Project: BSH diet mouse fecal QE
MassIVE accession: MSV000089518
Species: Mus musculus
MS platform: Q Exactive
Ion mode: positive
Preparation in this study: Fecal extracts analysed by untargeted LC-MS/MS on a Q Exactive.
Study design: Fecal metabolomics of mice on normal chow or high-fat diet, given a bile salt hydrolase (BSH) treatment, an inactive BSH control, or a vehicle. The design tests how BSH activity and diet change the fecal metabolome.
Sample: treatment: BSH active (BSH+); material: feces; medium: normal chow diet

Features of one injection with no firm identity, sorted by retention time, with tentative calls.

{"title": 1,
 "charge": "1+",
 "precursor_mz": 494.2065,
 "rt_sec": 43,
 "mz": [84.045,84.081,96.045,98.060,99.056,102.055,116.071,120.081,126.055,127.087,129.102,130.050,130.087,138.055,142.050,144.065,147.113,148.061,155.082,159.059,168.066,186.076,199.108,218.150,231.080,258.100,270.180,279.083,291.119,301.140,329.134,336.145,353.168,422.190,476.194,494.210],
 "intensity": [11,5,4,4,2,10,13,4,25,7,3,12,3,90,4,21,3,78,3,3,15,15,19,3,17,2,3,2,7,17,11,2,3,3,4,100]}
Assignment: Ranked ion formulas (unconfirmed): C23H33N3O7P+, score 0.53. Top candidate: [M+H]+ of C23H32N3O7P. Assuming C23H33N3O7P+: assigned ions: 476.194 C23H31N3O6P+, 231.080 C17H11O+, 199.108 C9H15N2O3+, 186.076 C8H12NO4+, 168.066 C8H10NO3+, 148.061 C5H10NO4+, 144.065 C6H10NO3+, 142.050 C6H8NO3+, 138.055 C7H8NO2+, 130.050 C5H8NO3+, 127.087 C6H11N2O+, 126.055 C6H8NO2+, 120.081 C8H10N+, 116.071 C5H10NO2+, 102.055 C4H8NO2+, 98.060 C5H8NO+, 84.081 C5H10N+, 84.045 C4H6NO+.

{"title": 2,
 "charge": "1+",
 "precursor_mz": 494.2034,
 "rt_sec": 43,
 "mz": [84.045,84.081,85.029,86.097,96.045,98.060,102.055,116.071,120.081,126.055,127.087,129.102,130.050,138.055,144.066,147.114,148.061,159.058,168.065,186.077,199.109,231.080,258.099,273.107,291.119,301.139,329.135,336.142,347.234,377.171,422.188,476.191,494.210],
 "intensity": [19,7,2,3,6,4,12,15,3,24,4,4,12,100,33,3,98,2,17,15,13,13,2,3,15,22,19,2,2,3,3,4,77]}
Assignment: Small ions: 144.066 C6H10NO3+, 138.055 C7H8NO2+, 130.050 C5H8NO3+, 126.055 C6H8NO2+, 116.071 C5H10NO2+, 102.055 C4H8NO2+, 96.045 C5H6NO+, 84.081 C5H10N+, 84.045 C4H6NO+.

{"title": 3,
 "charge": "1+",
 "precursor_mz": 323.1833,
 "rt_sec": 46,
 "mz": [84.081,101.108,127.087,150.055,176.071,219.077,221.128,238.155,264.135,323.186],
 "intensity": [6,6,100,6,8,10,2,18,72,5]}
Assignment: Tentative composition C14H23N6O3+.
Peak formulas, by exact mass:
323.186: C14H23N6O3+ precursor
264.135: C13H18N3O3+
238.155: C12H20N3O2+
219.077: C11H11N2O3+
176.071: C10H10NO2+
150.055: C8H8NO2+
127.087: C6H11N2O+
101.108: C5H13N2+
84.081: C5H10N+

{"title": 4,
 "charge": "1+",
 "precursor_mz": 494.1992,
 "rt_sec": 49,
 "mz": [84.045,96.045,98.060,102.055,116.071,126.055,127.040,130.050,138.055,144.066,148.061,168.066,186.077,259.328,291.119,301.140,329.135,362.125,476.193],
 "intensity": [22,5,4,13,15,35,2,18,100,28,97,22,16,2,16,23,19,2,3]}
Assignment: [M+H]+ of C19H31N3O12; a weak lead is CC(=O)NC1C(O)OC(CO)C(O)C1OC(C)C(=O)NC(C)C(=O)NC(CCC(=O)O)C(=O)O or something close to it.
Possible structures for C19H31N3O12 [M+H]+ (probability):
CC(=O)NC1C(O)OC(CO)C(O)C1OC(C)C(=O)NC(C)C(=O)NC(CCC(=O)O)C(=O)O, p=0.59
something else, p=0.41
Peak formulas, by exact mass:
329.135: C14H21N2O7+
301.140: C13H21N2O6+
291.119: C11H19N2O7+
186.077: C8H12NO4+
168.066: C8H10NO3+
148.061: C5H10NO4+
144.066: C6H10NO3+
138.055: C7H8NO2+
130.050: C5H8NO3+
126.055: C6H8NO2+
116.071: C5H10NO2+
102.055: C4H8NO2+
98.060: C5H8NO+
96.045: C5H6NO+
84.045: C4H6NO+

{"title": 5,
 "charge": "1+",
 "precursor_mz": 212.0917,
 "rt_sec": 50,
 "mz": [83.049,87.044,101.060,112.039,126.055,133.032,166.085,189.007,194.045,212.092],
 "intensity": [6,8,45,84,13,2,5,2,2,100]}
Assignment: Tentative composition C10H14NO4+. This scan alone may not settle the call.
Possible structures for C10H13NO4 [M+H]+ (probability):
4-(3-hydroxy-2-methyl-4-oxo-1-pyridinyl)butanoic acid, Cc1c(O)c(=O)ccn1CCCC(=O)O, p=0.09
4-[5-hydroxy-2-(hydroxymethyl)pyridin-1-ium-1-yl]butanoate, O=C([O-])CCC[n+]1cc(O)ccc1CO, p=0.03
something else, p=0.88
Peak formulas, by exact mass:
212.092: C10H14NO4+ precursor
126.055: C6H8NO2+
112.039: C5H6NO2+
101.060: C5H9O2+
87.044: C4H7O2+
83.049: C5H7O+

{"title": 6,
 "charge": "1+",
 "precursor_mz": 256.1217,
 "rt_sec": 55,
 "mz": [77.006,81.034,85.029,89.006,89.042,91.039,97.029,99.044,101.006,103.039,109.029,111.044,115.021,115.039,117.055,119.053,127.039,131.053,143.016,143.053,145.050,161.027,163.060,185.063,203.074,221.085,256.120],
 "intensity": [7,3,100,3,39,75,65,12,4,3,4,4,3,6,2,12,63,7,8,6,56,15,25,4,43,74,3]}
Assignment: Tentatively IPTG, CC(C)SC1OC(CO)C(O)C(O)C1O (C9H18O5S, [M+NH4]+). Likely class: Organooxygen compounds.
Possible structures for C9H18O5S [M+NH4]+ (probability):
IPTG, CC(C)SC1OC(CO)C(O)C(O)C1O, p=0.59
2-(hydroxymethyl)-6-propylsulfanyloxane-3,4,5-triol, CCCSC1OC(CO)C(O)C(O)C1O, p=0.11
CC(C)SC1OC(C(O)CO)C(O)C1O, p=0.04
CCCSC1OC(C(O)CO)C(O)C1O, p=0.03
something else, p=0.23
Peak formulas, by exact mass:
256.120: C9H22NO5S+ precursor
221.085: C9H17O4S+
203.074: C9H15O3S+
185.063: C9H13O2S+
163.060: C6H11O5+
161.027: C6H9O3S+
145.050: C6H9O4+
143.053: C7H11OS+
143.016: C6H7O2S+
131.053: C6H11OS+
127.039: C6H7O3+
119.053: C5H11OS+
115.039: C5H7O3+
109.029: C6H5O2+
99.044: C5H7O2+
97.029: C5H5O2+
91.039: C3H7O3+
89.042: C4H9S+
85.029: C4H5O2+
77.006: C2H5OS+

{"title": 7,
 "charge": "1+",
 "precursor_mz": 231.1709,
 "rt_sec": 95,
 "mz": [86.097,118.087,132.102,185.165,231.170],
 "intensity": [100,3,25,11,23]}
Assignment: [M+H]+ of C11H22N2O3; a weak lead is H-Ile-Val-OH, CCC(C)C(N)C(=O)NC(C(=O)O)C(C)C or something close to it.
Possible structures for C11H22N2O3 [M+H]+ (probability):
H-Ile-Val-OH, CCC(C)C(N)C(=O)NC(C(=O)O)C(C)C, p=0.50
Leucylvaline, CC(C)CC(N)C(=O)NC(C(=O)O)C(C)C, p=0.06
something else, p=0.44
Peak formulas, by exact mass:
231.170: C11H23N2O3+ precursor
185.165: C10H21N2O+
132.102: C6H14NO2+
86.097: C5H12N+

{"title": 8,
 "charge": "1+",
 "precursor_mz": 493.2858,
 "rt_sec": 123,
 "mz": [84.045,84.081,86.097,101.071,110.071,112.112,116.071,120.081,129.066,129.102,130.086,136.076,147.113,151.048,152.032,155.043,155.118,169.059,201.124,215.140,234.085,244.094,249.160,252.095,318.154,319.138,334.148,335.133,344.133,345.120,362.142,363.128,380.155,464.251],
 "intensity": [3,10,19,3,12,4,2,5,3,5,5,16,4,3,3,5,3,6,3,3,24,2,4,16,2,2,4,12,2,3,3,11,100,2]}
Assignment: Small ions: 136.076 C8H10NO+, 130.086 C6H12NO2+, 129.102 C6H13N2O+, 120.081 C8H10N+, 110.071 C5H8N3+, 86.097 C5H12N+, 84.081 C5H10N+.

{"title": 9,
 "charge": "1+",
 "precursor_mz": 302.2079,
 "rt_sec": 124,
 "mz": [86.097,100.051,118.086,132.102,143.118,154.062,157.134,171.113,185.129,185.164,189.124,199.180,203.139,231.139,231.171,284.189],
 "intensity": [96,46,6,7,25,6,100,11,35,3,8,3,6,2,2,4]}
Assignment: [M+H]+ of C14H27N3O4; a weak lead is Ala-Ile-Val, CCC(C)C(NC(=O)C(C)N)C(=O)NC(C(=O)O)C(C)C or something close to it.
Possible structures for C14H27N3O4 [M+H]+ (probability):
Ala-Ile-Val, CCC(C)C(NC(=O)C(C)N)C(=O)NC(C(=O)O)C(C)C, p=0.55
Ala-Leu-Val, CC(C)CC(NC(=O)C(C)N)C(=O)NC(C(=O)O)C(C)C, p=0.06
something else, p=0.39
Peak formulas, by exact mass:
203.139: C9H19N2O3+
189.124: C8H17N2O3+
185.129: C9H17N2O2+
171.113: C8H15N2O2+
157.134: C8H17N2O+
154.062: C6H8N3O2+
143.118: C7H15N2O+
132.102: C6H14NO2+
118.086: C5H12NO2+
100.051: C3H6N3O+
86.097: C5H12N+

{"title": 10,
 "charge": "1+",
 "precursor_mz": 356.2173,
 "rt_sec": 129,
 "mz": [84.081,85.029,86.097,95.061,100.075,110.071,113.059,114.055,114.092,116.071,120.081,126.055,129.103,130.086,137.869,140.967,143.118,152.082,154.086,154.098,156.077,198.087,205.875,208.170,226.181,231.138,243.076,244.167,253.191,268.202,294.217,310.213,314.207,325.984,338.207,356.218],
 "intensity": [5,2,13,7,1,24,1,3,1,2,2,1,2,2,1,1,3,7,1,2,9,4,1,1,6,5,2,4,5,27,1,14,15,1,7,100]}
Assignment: Tentative composition C17H30N3O5+.
Possible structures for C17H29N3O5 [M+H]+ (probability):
N(alpha)-acetyl-N(tele)-(1,4-dihydroxynonan-3-yl)-histidine, CCCCCC(O)C(CCO)n1cnc(CC(NC(C)=O)C(=O)O)c1, p=0.41
something else, p=0.59
Peak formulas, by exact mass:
356.218: C17H30N3O5+ precursor
338.207: C17H28N3O4+
314.207: C15H28N3O4+
310.213: C16H28N3O3+
294.217: C16H28N3O2+
268.202: C14H26N3O2+
253.191: C14H25N2O2+
231.138: C15H19O2+
226.181: C13H24NO2+
208.170: C13H22NO+
198.087: C8H12N3O3+
156.077: C6H10N3O2+
154.098: C7H12N3O+
152.082: C7H10N3O+
143.118: C7H15N2O+
130.086: C6H12NO2+
129.103: C6H13N2O+
126.055: C6H8NO2+
120.081: C8H10N+
116.071: C5H10NO2+
114.092: C6H12NO+
114.055: C5H8NO2+
113.059: C6H9O2+
110.071: C5H8N3+
100.075: C5H10NO+
95.061: C5H7N2+
86.097: C5H12N+
85.029: C4H5O2+
84.081: C5H10N+

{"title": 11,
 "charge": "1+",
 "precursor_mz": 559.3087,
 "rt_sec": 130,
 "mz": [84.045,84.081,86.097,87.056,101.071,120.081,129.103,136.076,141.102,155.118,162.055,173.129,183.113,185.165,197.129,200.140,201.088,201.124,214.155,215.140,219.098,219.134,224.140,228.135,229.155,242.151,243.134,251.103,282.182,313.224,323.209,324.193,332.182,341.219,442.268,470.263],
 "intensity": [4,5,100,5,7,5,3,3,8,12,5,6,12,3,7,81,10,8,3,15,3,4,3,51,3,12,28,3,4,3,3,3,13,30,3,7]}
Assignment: C24H43N6O9+; most likely C24H42N6O9 as [M+H]+. No structure assigned.
Peak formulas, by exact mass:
470.263: C21H36N5O7+
332.182: C14H26N3O6+
243.134: C11H19N2O4+
242.151: C11H20N3O3+
228.135: C10H18N3O3+
219.134: C9H19N2O4+
215.140: C10H19N2O3+
201.124: C9H17N2O3+
200.140: C9H18N3O2+
197.129: C10H17N2O2+
183.113: C9H15N2O2+
173.129: C8H17N2O2+
162.055: C9H8NO2+
155.118: C8H15N2O+
141.102: C7H13N2O+
120.081: C8H10N+
101.071: C4H9N2O+
87.056: C3H7N2O+
86.097: C5H12N+
84.081: C5H10N+
84.045: C4H6NO+

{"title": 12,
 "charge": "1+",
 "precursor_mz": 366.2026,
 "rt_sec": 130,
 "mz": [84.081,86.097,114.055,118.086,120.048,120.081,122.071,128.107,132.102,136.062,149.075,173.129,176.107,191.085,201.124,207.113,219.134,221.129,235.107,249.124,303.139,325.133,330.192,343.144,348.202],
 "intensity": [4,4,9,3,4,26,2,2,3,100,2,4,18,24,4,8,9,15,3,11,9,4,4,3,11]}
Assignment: Ion formula C18H28N3O5+; adduct and structure open. This scan alone may not settle the call.

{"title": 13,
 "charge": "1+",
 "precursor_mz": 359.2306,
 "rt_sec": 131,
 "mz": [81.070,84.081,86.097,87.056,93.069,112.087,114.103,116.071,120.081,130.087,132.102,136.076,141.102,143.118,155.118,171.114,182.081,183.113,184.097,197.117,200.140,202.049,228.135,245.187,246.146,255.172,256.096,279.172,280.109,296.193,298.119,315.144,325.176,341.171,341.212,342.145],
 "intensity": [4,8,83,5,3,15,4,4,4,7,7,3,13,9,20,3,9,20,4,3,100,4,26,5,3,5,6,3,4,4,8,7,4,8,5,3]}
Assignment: [M+H]+ of C16H30N4O5; a weak lead is Leu-Asn-Ile, CCC(C)C(NC(=O)C(CC(N)=O)NC(=O)C(N)CC(C)C)C(=O)O or something close to it. Likely class: Polypeptides.
Peak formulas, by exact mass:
255.172: C13H23N2O3+
245.187: C12H25N2O3+
228.135: C10H18N3O3+
200.140: C9H18N3O2+
183.113: C9H15N2O2+
182.081: C9H12NO3+
155.118: C8H15N2O+
143.118: C7H15N2O+
141.102: C7H13N2O+
132.102: C6H14NO2+
130.087: C6H12NO2+
120.081: C8H10N+
112.087: C5H10N3+
87.056: C3H7N2O+
86.097: C5H12N+
84.081: C5H10N+

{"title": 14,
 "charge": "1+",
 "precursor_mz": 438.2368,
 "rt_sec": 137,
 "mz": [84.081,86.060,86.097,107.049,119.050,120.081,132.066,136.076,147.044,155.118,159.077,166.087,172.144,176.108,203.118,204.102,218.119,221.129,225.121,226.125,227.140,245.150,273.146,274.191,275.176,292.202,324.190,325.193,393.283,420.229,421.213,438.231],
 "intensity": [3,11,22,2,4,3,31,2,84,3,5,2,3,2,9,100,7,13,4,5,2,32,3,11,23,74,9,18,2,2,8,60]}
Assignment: Small ions: 132.066 C5H10NO3+, 86.097 C5H12N+, 86.060 C4H8NO+. Ranked ion formulas (unconfirmed): C18H37N3O7P+, score 0.17; C23H33N3NaO4+, score 0.12.

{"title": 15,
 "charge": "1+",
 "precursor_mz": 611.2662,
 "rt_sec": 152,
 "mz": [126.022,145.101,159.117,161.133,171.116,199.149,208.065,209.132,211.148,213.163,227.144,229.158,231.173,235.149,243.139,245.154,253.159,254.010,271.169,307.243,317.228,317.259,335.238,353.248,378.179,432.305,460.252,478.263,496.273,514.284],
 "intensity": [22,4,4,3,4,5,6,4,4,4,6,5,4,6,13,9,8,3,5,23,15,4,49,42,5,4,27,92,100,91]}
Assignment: C26H47N2O10S2+; most likely C26H43NO10S2 as [M+NH4]+. No structure assigned.
Possible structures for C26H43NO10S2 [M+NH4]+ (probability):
CC(CCC(=O)NCCS(=O)(=O)O)C1CCC2C3C(O)CC4CC(OS(=O)(=O)O)CCC4(C)C3CC(=O)C12C (in silico), p=0.16
CC(CCC(=O)NCCS(=O)(=O)O)C1CCC2C3C(OS(=O)(=O)O)CC4CC(O)CCC4(C)C3CC(=O)C12C (in silico), p=0.03
something else, p=0.81
Peak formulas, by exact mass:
514.284: C26H44NO7S+
378.179: C17H32NO4S2+
317.228: C24H29+
271.169: C18H23O2+
245.154: C16H21O2+
243.139: C16H19O2+
235.149: C18H19+
227.144: C16H19O+
211.148: C16H19+
208.065: C7H14NO4S+
199.149: C15H19+
159.117: C12H15+
126.022: C2H8NO3S+

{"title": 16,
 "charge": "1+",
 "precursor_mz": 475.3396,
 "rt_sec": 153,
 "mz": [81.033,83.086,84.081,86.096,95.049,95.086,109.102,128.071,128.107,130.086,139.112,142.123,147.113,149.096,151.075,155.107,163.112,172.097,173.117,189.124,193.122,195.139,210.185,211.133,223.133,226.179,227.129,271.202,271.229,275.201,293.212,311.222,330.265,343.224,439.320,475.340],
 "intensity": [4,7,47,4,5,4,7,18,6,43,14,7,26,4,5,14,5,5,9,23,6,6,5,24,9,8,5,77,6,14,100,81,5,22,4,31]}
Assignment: Tentative composition C24H47N2O7+.
Peak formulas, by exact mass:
475.340: C24H47N2O7+ precursor
343.224: C17H31N2O5+
330.265: C18H36NO4+
311.222: C18H31O4+
271.202: C14H27N2O3+
223.133: C13H19O3+
211.133: C12H19O3+
210.185: C13H24NO+
195.139: C12H19O2+
193.122: C12H17O2+
189.124: C8H17N2O3+
173.117: C9H17O3+
172.097: C8H14NO3+
163.112: C11H15O+
155.107: C9H15O2+
151.075: C9H11O2+
147.113: C6H15N2O2+
142.123: C8H16NO+
139.112: C9H15O+
130.086: C6H12NO2+
128.107: C7H14NO+
128.071: C6H10NO2+
109.102: C8H13+
95.049: C6H7O+
84.081: C5H10N+
83.086: C6H11+
81.033: C5H5O+
